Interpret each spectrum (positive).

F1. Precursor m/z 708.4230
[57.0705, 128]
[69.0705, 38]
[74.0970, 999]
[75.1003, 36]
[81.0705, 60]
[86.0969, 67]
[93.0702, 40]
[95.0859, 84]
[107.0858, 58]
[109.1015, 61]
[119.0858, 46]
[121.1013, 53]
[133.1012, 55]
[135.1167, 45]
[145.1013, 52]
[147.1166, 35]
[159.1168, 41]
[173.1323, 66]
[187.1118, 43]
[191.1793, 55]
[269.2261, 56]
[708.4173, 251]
Small ions: 109.1015 C8H13+, 107.0858 C8H11+, 95.0859 C7H11+, 86.0969 C5H12N+. No formula scored well. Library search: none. Eluted at 10.3 min.

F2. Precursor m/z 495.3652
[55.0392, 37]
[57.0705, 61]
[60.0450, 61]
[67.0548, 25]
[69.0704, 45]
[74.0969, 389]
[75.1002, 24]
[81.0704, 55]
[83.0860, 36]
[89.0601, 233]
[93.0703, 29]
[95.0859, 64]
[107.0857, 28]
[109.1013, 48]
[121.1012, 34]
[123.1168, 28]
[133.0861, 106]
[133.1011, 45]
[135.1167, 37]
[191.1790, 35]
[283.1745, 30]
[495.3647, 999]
Small ions: 109.1013 C8H13+, 107.0857 C8H11+, 95.0859 C7H11+, 93.0703 C7H9+, 89.0601 C4H9O2+, 83.0860 C6H11+, 81.0704 C6H9+, 69.0704 C5H9+. Commonly read as 89.0601 (polyethylene glycol unit), though other structures fit. No formula scored well. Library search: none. Eluted at 10.3 min.

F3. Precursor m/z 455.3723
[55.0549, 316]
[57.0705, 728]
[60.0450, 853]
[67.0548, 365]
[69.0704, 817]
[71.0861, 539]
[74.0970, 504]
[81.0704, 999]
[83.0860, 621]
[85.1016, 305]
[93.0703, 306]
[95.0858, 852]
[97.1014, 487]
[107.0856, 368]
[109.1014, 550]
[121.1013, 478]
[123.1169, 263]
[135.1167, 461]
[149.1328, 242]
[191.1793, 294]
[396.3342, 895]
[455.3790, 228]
Small ions: 149.1328 C11H17+, 109.1014 C8H13+, 107.0856 C8H11+, 97.1014 C7H13+, 95.0858 C7H11+, 93.0703 C7H9+, 85.1016 C6H13+, 83.0860 C6H11+, 81.0704 C6H9+. No formula scored well. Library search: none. Eluted at 10.3 min.

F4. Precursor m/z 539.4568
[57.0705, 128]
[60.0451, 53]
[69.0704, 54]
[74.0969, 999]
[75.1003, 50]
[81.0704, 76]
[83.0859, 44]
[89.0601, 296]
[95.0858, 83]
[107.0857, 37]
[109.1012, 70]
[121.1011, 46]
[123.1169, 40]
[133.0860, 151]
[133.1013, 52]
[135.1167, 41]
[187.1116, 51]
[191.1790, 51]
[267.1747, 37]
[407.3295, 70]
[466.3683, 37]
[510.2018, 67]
Small ions: 109.1012 C8H13+, 95.0858 C7H11+, 89.0601 C4H9O2+, 69.0704 C5H9+. Commonly read as 89.0601 (polyethylene glycol unit), though other structures fit. No formula scored well. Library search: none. Eluted at 10.3 min.

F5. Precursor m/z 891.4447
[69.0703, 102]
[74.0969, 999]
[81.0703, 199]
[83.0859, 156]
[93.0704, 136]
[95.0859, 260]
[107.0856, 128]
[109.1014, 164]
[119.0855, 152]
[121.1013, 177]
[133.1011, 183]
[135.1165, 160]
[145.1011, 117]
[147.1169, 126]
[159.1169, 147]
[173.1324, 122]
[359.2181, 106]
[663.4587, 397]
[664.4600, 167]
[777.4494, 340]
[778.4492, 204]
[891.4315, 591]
Small ions: 119.0855 C9H11+, 109.1014 C8H13+, 107.0856 C8H11+, 95.0859 C7H11+, 83.0859 C6H11+, 81.0703 C6H9+, 74.0969 C4H12N+, 69.0703 C5H9+. No formula scored well. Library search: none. Eluted at 10.3 min.

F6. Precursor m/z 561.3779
[55.0548, 34]
[57.0705, 73] (C4H9+)
[60.0450, 33]
[69.0705, 83] (C5H9+)
[74.0970, 443]
[81.0704, 76] (C6H9+)
[83.0859, 47] (C6H11+)
[93.0704, 39]
[95.0859, 80] (C7H11+)
[107.0857, 41] (C8H11+)
[109.1014, 63] (C8H13+)
[119.0858, 30]
[121.1013, 49]
[123.1167, 38]
[133.1012, 37]
[135.1170, 48]
[145.0284, 265] (C9H5O2+)
[147.1165, 33]
[177.0545, 999] (C10H9O3+)
[178.0580, 111]
[191.1790, 47] (C14H23+)
[216.8987, 40]
Tentative composition C33H53O7+. Eluted at 10.4 min.
Structure candidates for C33H52O7 [M+H]+, most likely first: Vitamin D3 glucosiduronate, C=C1CCC(OC2OC(C(=O)O)C(O)C(O)C2O)CC1=CC=C1CCCC2(C)C1CCC2C(C)CCCC(C)C (13%) | other (87%)

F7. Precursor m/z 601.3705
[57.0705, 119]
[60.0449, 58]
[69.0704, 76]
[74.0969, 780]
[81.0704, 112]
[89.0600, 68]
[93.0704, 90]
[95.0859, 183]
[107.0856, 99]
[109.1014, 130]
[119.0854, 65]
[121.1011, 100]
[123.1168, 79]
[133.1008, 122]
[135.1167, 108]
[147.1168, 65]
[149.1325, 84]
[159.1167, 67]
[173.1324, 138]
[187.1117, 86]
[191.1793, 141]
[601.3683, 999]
Small ions: 149.1325 C11H17+, 119.0854 C9H11+, 109.1014 C8H13+, 107.0856 C8H11+, 95.0859 C7H11+, 93.0704 C7H9+, 89.0600 C4H9O2+, 81.0704 C6H9+. No formula scored well. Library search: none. Eluted at 10.4 min.

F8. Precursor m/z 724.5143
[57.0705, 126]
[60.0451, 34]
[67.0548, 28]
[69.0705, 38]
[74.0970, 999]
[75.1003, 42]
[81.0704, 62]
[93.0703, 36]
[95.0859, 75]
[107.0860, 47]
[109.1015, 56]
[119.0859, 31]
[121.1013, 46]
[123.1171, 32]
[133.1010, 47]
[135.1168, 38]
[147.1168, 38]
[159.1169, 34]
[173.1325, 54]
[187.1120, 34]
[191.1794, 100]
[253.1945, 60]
Small ions: 109.1015 C8H13+, 95.0859 C7H11+, 81.0704 C6H9+. No formula scored well. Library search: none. Eluted at 10.4 min.

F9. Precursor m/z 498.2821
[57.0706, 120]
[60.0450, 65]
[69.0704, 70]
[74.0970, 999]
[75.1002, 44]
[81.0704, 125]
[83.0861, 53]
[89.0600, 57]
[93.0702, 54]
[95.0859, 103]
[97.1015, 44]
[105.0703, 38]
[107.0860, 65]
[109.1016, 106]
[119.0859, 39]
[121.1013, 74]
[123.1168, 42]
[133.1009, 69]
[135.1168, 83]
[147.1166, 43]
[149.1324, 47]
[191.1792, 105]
Small ions: 109.1016 C8H13+, 107.0860 C8H11+, 95.0859 C7H11+, 93.0702 C7H9+, 89.0600 C4H9O2+, 81.0704 C6H9+, 69.0704 C5H9+. No formula scored well. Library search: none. Eluted at 10.4 min.

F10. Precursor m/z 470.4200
[57.0705, 159] (C4H9+)
[60.0450, 128] (C2H6NO+)
[69.0704, 111] (C5H9+)
[74.0969, 999] (C4H12N+)
[81.0704, 153] (C6H9+)
[83.0861, 79] (C6H11+)
[93.0702, 66] (C7H9+)
[95.0858, 175] (C7H11+)
[97.1016, 57] (C7H13+)
[105.0699, 72] (C8H9+)
[107.0858, 108] (C8H11+)
[109.1013, 141] (C8H13+)
[121.1012, 83]
[123.1170, 58]
[133.1012, 83]
[135.1169, 84]
[147.1169, 56]
[149.1325, 65] (C11H17+)
[157.1011, 69] (C12H13+)
[159.1168, 73]
[191.1791, 76] (C14H23+)
[397.3090, 113]
Tentatively the lipid CAR 21:0 (C28H55NO4, [M+H]+). The call may need more than this one scan. Eluted at 10.4 min.

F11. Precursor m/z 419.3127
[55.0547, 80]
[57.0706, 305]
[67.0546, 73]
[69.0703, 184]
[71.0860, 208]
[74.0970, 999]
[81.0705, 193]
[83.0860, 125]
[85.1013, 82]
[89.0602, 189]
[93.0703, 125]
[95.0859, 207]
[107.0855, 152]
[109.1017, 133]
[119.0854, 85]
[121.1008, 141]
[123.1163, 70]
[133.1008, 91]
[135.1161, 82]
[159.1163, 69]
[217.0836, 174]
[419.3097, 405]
Small ions: 119.0854 C9H11+, 109.1017 C8H13+, 107.0855 C8H11+, 95.0859 C7H11+, 93.0703 C7H9+, 89.0602 C4H9O2+, 85.1013 C6H13+, 83.0860 C6H11+, 71.0860 C5H11+, 69.0703 C5H9+, 67.0546 C5H7+, 55.0547 C4H7+. Commonly read as 89.0602 (polyethylene glycol unit), though other structures fit. No formula scored well. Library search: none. Eluted at 10.4 min.

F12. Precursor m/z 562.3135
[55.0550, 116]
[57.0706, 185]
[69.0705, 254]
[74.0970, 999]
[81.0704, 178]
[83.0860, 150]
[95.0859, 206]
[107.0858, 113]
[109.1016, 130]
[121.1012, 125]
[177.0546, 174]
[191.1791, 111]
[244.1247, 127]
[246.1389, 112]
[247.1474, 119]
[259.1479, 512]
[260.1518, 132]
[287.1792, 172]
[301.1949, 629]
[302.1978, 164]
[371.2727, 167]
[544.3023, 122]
Small ions: 109.1016 C8H13+, 107.0858 C8H11+, 95.0859 C7H11+, 83.0860 C6H11+. No formula scored well. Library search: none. Eluted at 10.4 min.

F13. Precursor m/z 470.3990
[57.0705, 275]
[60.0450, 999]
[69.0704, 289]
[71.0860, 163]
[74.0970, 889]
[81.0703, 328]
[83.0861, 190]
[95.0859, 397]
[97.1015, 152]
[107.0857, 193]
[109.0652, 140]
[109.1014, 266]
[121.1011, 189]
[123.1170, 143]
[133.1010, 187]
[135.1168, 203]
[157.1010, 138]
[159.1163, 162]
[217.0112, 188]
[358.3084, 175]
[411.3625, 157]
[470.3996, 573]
Small ions: 157.1010 C12H13+, 109.1014 C8H13+, 109.0652 C7H9O+, 107.0857 C8H11+, 97.1015 C7H13+, 95.0859 C7H11+, 81.0703 C6H9+, 71.0860 C5H11+. No formula scored well. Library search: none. Eluted at 10.4 min.

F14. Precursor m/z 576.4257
[57.0705, 162] (C4H9+)
[60.0451, 99] (C2H6NO+)
[69.0704, 141] (C5H9+)
[74.0969, 999] (C4H12N+)
[81.0704, 176] (C6H9+)
[83.0859, 85] (C6H11+)
[93.0701, 116] (C7H9+)
[95.0858, 229] (C7H11+)
[107.0856, 125] (C8H11+)
[109.1014, 194] (C8H13+)
[119.0856, 108] (C9H11+)
[121.1011, 146]
[123.1167, 93]
[133.1009, 96]
[135.1167, 117]
[147.1166, 103]
[149.1318, 78] (C11H17+)
[159.1167, 85]
[173.1321, 79]
[177.0545, 100] (C10H9O3+)
[191.1793, 116] (C14H23+)
[576.4202, 219] (precursor)
Tentative composition C34H58NO6+. Eluted at 10.4 min.

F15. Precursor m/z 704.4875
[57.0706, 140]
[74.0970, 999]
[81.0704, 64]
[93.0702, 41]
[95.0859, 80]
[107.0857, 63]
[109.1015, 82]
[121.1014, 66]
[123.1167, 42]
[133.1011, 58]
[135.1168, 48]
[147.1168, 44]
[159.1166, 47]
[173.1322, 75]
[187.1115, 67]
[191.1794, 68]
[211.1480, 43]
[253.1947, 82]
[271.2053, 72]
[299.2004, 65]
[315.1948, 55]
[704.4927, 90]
Small ions: 109.1015 C8H13+, 107.0857 C8H11+, 95.0859 C7H11+. No formula scored well. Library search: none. Eluted at 10.4 min.

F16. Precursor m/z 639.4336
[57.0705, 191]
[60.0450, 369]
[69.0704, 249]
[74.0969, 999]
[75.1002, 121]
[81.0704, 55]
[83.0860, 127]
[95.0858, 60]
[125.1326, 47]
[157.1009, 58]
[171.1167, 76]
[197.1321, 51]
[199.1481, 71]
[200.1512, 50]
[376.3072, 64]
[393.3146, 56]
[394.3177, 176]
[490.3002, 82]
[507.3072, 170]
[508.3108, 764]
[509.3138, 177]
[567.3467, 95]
Small ions: 171.1167 C13H15+, 157.1009 C12H13+, 95.0858 C7H11+, 83.0860 C6H11+, 81.0704 C6H9+, 74.0969 C4H12N+. No formula scored well. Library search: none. Eluted at 10.4 min.

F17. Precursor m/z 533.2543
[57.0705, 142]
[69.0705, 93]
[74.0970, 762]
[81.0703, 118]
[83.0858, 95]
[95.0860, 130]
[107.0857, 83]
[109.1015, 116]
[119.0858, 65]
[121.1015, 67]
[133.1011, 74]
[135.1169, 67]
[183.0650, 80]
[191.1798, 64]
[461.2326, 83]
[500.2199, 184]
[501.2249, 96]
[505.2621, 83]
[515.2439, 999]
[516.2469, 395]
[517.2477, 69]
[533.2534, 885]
Precursor loses H2O to 515.2439. Small ions: 119.0858 C9H11+, 109.1015 C8H13+, 107.0857 C8H11+, 95.0860 C7H11+, 83.0858 C6H11+, 81.0703 C6H9+. No formula scored well. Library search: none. Eluted at 10.4 min.

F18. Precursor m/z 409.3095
[55.0549, 97] (C4H7+)
[57.0705, 210] (C4H9+)
[69.0705, 999] (C5H9+)
[74.0970, 84]
[81.0704, 249] (C6H9+)
[83.0860, 284] (C6H11+)
[93.0703, 110] (C7H9+)
[95.0860, 160] (C7H11+)
[107.0858, 115] (C8H11+)
[109.1014, 96] (C8H13+)
[121.1013, 113]
[133.1010, 87]
[135.1169, 107]
[173.0960, 421] (C12H13O+)
[191.1065, 257] (C12H15O2+)
[267.1739, 539] (C19H23O+)
[268.1779, 114]
[283.1687, 228] (C19H23O2+)
[284.1750, 138]
[285.1839, 117]
[391.2983, 109]
[409.3083, 479] (precursor)
Tentative composition C28H41O2+. Eluted at 10.4 min.

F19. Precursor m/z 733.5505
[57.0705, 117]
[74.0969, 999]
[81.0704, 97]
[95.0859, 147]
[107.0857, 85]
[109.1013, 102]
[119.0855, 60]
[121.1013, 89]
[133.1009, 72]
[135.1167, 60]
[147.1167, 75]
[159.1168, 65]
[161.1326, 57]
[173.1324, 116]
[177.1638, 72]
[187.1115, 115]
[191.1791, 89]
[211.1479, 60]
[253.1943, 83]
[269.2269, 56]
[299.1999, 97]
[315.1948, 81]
Small ions: 161.1326 C12H17+, 119.0855 C9H11+, 109.1013 C8H13+, 107.0857 C8H11+, 95.0859 C7H11+, 81.0704 C6H9+. No formula scored well. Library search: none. Eluted at 10.4 min.

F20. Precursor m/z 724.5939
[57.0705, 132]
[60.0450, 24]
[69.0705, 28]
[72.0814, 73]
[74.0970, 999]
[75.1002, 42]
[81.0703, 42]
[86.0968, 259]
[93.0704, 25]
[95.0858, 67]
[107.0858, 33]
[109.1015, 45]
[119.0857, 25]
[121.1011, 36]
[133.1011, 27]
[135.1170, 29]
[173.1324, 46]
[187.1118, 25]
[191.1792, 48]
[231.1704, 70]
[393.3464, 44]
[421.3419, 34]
Small ions: 95.0858 C7H11+, 86.0968 C5H12N+. Commonly read as 86.0968 (leucine or isoleucine immonium), though other structures fit. No formula scored well. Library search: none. Eluted at 10.4 min.

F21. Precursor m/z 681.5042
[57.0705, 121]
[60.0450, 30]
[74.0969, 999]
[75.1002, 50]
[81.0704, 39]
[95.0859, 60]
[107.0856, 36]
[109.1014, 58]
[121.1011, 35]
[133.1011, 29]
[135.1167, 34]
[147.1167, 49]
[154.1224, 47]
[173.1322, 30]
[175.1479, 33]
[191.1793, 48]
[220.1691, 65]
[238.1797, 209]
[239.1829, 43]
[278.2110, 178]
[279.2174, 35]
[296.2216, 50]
Small ions: 109.1014 C8H13+, 95.0859 C7H11+, 74.0969 C4H12N+. Ranked ion formulas (unconfirmed): C38H69N2O8+ (86% of fragment height). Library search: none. Eluted at 10.4 min.

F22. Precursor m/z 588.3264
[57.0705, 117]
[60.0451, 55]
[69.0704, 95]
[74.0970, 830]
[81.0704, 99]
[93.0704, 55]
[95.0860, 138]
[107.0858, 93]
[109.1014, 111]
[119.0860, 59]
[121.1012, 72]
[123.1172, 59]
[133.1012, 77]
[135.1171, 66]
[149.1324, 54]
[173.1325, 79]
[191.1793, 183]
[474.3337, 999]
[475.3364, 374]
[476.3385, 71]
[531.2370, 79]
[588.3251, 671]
Small ions: 149.1324 C11H17+, 119.0860 C9H11+, 109.1014 C8H13+, 107.0858 C8H11+, 95.0860 C7H11+. No formula scored well. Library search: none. Eluted at 10.4 min.

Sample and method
Source given for the study: environmental samples
MS platform: Q Exactive HF
Preparation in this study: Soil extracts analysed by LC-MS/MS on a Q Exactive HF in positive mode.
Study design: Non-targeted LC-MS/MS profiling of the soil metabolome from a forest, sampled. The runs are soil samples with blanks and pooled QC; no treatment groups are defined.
This injection: setting: forest; material: forest soil; method: positive mode LC-MS/MS, Q Exactive HF
Data set: Tuebingen Forest Soil Meta-Metabolome
Accession: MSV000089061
